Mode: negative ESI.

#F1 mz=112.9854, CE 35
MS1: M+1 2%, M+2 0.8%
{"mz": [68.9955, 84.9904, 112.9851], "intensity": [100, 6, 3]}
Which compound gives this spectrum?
Likely Trifluoroacetic acid, O=C(O)C(F)(F)F (C2HF3O2, [M-H]-). (p = 0.81). RT 10.2 min.
Ranked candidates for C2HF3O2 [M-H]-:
Trifluoroacetic acid, O=C(O)C(F)(F)F: 0.81
not listed: 0.19
Annotated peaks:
68.9955 = CF3- loss of CO2
84.9904 = CF3O- loss of CO
112.9851 = C2F3O2- (precursor)

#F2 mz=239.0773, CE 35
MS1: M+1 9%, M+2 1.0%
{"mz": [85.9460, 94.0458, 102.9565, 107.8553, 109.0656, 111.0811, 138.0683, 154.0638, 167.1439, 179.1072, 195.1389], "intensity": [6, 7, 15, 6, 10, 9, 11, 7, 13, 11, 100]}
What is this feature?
The ion is C8H15O8-. Some main peaks are unassigned, so the spectrum may be mixed. RT 10.2 min.

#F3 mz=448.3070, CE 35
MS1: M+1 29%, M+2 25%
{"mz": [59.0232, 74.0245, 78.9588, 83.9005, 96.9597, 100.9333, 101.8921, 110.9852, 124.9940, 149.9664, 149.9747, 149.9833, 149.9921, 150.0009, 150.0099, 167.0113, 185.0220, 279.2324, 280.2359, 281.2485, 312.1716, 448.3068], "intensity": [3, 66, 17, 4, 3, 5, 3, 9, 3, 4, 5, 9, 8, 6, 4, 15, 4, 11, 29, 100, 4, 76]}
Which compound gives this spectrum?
Tentatively Glycoursodeoxycholic acid, CC(CCC(=O)NCC(=O)O)C1CCC2C3C(O)CC4CC(O)CCC4(C)C3CCC12C or a related isomer (C26H43NO5, [M-H]-). Likely class: Steroids and steroid derivatives. (p = 0.64). RT 10.2 min.
Ranked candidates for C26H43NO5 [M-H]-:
glycodeoxycholic acid, CC(CCC(=O)NCC(=O)O)C1CCC2C3CCC4CC(O)CCC4(C)C3CC(O)C12C: 0.22
Glycohyodeoxycholic acid, CC(CCC(=O)NCC(=O)O)C1CCC2C3CC(O)C4CC(O)CCC4(C)C3CCC12C: 0.19
Glycoursodeoxycholic acid, CC(CCC(=O)NCC(=O)O)C1CCC2C3C(O)CC4CC(O)CCC4(C)C3CCC12C: 0.16
CC(CCC(=O)O)C1CCC2C3C(O)CC4CC(OC(=O)CN)CCC4(C)C3CCC12C: 0.05
not listed: 0.38
Annotated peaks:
74.0245 = C2H4NO2-
279.2324 = C18H31O2-
281.2485 = C18H33O2-
448.3068 = C26H42NO5- (precursor)

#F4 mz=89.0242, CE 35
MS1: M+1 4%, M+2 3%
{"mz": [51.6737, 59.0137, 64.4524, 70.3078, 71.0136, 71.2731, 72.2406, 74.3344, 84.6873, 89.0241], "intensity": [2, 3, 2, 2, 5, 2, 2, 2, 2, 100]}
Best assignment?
Tentatively Glyceraldehyde, O=CC(O)CO or a related isomer (C3H6O3, [M-H]-). RT 10.2 min.

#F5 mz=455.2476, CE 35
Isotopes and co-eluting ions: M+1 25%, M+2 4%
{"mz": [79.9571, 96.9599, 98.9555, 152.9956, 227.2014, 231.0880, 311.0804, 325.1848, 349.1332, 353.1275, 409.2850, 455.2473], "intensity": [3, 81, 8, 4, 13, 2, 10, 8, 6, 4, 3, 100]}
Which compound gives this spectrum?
[M-H]- of C24H40O6S; probably SLCA - Sulfolithocholic acid, CC(CCC(=O)O)C1CCC2C3CCC4CC(OS(=O)(=O)O)CCC4(C)C3CCC12C or a near isomer. Likely class: Steroids and steroid derivatives. (p = 0.74). RT 10.3 min.
Ranked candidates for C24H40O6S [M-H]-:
SLCA - Sulfolithocholic acid, CC(CCC(=O)O)C1CCC2C3CCC4CC(OS(=O)(=O)O)CCC4(C)C3CCC12C: 0.42
CC(CCC(=O)O)C1CCC2C3C(OS(=O)(=O)O)CC4CCCCC4(C)C3CCC12C (in silico): 0.03
not listed: 0.55
Annotated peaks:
96.9599 = HO4S-
227.2014 = C14H27O2-
455.2473 = C24H39O6S- (precursor)

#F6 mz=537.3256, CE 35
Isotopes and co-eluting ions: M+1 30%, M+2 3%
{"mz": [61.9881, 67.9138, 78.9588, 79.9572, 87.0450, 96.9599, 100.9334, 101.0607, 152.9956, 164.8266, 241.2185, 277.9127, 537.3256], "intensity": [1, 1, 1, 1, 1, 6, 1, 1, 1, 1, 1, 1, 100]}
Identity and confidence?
Tentative composition C30H49O6S-. The call may need more than this one scan. (p = 0.82). RT 10.3 min.
Annotated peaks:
87.0450 = C4H7O2-
96.9599 = HO4S-
101.0607 = C5H9O2-
537.3256 = C30H49O6S- (precursor)

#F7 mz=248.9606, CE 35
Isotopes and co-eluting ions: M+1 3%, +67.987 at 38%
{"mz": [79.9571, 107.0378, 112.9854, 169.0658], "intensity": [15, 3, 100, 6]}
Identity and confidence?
Reads as inorganic or metal-containing ion. (p = 0.65). RT 10.3 min.

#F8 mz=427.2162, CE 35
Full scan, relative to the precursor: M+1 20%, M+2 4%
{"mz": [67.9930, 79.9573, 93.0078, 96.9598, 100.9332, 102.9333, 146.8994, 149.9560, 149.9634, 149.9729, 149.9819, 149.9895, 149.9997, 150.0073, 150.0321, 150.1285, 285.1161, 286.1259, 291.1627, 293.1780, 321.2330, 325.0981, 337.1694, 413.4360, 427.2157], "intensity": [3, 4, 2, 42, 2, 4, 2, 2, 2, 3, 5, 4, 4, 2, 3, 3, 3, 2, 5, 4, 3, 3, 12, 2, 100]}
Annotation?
Tentative composition C22H35O6S-. (p = 0.73). RT 10.3 min.
Annotated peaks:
96.9598 = HO4S-
285.1161 = C14H21O4S-
291.1627 = C14H27O4S-
293.1780 = C14H29O4S-
427.2157 = C22H35O6S- (precursor)

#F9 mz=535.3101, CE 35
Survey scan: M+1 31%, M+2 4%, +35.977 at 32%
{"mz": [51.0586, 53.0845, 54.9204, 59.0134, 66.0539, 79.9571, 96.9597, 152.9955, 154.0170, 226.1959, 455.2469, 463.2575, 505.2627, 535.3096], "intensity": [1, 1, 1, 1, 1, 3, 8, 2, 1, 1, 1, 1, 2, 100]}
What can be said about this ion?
Tentative formulas, best first: C30H47O6S-, score 0.34. RT 10.3 min.

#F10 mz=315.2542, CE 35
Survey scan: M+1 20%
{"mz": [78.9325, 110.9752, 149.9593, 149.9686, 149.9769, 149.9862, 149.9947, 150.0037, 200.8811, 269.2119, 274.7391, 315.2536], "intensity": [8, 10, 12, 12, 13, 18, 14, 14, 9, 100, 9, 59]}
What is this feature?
Tentative composition C18H35O4-. A better scan would help confirm this. (p = 0.87). RT 10.4 min.
Annotated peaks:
269.2119 = C16H29O3- loss of C2H6O
315.2536 = C18H35O4- (precursor)

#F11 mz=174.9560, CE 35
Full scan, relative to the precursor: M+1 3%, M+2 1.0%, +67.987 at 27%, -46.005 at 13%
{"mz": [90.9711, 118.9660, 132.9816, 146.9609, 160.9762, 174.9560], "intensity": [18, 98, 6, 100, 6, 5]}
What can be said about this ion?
Likely calcium adduct ion: CaC3H3O6-. (p = 0.89). RT 10.4 min.

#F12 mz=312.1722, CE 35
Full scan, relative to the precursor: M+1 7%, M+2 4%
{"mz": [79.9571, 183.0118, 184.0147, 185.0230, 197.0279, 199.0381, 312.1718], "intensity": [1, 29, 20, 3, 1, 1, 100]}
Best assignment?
Likely formula C17H28O3S ([M-H]-, ion C17H27O3S-). The selected precursor is its M+1 isotope peak. (p = 0.93). RT 10.4 min.

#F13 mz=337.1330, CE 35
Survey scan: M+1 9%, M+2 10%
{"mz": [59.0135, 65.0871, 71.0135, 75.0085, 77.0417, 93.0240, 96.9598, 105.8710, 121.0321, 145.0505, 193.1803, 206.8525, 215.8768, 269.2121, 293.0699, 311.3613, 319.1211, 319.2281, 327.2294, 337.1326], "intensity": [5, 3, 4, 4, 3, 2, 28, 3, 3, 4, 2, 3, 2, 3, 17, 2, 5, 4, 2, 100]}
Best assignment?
Tentative formulas, best first: C14H25O7S-, score 0.77. If right, neutral C14H26O7S, [M-H]-. Assuming C14H25O7S-: fragment formulas: 319.1211 C14H23O6S-, 293.0699 C11H17O7S-, 145.0505 C6H9O4-, 121.0321 C4H9O2S-, 96.9598 HO4S-, 75.0085 C2H3O3-, 71.0135 C3H3O2-, 59.0135 C2H3O2-. Precursor loses H2O to 319.1211. RT 10.4 min.

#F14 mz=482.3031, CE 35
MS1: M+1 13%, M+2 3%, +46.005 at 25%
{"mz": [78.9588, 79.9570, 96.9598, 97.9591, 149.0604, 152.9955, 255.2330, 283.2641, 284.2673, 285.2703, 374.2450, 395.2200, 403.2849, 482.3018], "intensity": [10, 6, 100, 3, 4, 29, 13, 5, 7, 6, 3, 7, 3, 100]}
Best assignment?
Likely formula C27H46O5S ([M-H]-, ion C27H45O5S-). Likely class: Steroids and steroid derivatives. The selected precursor is its M+1 isotope peak. (p = 0.93). RT 10.4 min.

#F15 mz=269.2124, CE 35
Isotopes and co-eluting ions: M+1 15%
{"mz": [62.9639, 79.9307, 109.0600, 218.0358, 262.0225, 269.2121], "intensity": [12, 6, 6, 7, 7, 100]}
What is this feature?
Tentative composition C16H29O3-. A better scan would help confirm this. RT 10.4 min.

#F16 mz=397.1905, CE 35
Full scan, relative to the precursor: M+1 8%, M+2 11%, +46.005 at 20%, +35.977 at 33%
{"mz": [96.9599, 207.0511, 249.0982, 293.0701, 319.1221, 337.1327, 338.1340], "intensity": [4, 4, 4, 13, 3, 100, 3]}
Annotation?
Tentative formulas, best first: C17H33O8S-, score 0.37. RT 10.4 min.

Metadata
Organism or sample type: Homo sapiens
Mass spectrometer: Thermo Fusion Tribrid Orbitrap
Study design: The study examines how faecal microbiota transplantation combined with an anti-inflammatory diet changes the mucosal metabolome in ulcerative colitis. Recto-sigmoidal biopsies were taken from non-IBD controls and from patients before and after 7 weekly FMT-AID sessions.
Run details: material: colon biopsy; treatment: before FMT-AID; clinical group: ulcerative colitis; factor: Pre-FMT; chromatography: Reversed phase; ACQUITY UPLC CSH C18 (100 x 1 mm, 1.7 um)
Project: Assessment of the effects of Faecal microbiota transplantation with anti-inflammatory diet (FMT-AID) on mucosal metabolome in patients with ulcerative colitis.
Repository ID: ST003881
